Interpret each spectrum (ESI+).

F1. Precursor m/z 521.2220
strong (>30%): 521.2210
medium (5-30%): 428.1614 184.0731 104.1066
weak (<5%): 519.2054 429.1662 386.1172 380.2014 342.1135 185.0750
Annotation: Precursor loses C2H8NO4P to 380.2014. By mass alone: 104.1066 C5H14NO+. Tentative formulas, best first: C28H33N4O4S+, score 0.10. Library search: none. RT = 563 s

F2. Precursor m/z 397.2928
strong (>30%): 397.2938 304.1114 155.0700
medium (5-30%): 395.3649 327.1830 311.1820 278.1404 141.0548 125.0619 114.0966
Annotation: By mass alone: 141.0548 C7H9O3+. No confident formula. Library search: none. RT = 566 s

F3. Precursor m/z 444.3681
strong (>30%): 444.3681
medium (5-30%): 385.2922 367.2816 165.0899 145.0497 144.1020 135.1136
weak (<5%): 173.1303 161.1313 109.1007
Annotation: Precursor loses C3H9N to 385.2922. By mass alone: 144.1020 C7H14NO2+, 109.1007 C8H13+. No confident formula. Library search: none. RT = 567 s

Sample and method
The study covers: Homo sapiens, Rattus norvegicus
Instrument: maXis
Preparation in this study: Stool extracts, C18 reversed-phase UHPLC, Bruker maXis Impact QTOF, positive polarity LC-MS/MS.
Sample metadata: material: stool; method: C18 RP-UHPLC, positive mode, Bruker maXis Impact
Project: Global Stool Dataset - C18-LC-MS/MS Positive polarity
